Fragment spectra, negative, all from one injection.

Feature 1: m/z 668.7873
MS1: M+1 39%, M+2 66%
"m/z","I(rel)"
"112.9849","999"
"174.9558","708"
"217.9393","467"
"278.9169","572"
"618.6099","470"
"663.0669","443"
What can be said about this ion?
Likely inorganic or metal-containing ion. tR 23.1 min. Energy setting: 25.

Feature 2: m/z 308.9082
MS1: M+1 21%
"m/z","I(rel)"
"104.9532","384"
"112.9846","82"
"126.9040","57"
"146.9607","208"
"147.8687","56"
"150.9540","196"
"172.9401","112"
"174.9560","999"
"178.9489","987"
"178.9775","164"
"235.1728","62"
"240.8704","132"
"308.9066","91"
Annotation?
Likely inorganic or metal-containing ion. tR 23.1 min. Energy setting: 25.

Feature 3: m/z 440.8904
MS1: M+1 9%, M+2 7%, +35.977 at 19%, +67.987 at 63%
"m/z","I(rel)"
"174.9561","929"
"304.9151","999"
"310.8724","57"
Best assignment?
Likely inorganic or metal-containing ion. A better scan would help confirm this. tR 23.1 min. Energy setting: 25.

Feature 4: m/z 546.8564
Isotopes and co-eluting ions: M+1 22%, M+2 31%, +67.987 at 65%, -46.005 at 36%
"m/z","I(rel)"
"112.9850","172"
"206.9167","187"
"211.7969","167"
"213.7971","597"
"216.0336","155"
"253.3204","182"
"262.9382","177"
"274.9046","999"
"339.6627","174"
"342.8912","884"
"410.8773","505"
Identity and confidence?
Likely inorganic or metal-containing ion. tR 23.2 min. Energy setting: 25.

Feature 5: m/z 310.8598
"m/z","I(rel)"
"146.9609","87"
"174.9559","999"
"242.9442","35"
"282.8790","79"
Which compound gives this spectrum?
Likely inorganic or metal-containing ion. The spectrum may be mixed. tR 23.2 min. Energy setting: 25.

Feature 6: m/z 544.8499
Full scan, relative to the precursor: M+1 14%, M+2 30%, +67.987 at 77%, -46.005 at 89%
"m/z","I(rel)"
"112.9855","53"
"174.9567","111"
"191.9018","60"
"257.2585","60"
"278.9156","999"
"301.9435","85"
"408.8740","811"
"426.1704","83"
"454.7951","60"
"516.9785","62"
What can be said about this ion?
Likely inorganic or metal-containing ion. tR 23.2 min. Energy setting: 25.

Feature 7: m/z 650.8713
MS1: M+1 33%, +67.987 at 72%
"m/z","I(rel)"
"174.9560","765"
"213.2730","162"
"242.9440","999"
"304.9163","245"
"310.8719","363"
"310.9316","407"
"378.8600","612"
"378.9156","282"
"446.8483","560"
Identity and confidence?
Likely inorganic or metal-containing ion. tR 23.2 min. Energy setting: 25.

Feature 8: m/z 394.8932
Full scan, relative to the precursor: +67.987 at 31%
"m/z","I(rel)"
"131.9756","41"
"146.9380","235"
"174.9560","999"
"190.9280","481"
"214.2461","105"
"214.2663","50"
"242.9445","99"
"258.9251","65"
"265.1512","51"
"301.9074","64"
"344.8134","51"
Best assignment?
Likely inorganic or metal-containing ion. tR 23.2 min. Energy setting: 25.

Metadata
Source: Homo sapiens
Instrument: ABI Sciex 6600 TripleTOF
Strain: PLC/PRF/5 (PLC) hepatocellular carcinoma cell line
Material: Cultured cells
Genotype: wild type
Sample: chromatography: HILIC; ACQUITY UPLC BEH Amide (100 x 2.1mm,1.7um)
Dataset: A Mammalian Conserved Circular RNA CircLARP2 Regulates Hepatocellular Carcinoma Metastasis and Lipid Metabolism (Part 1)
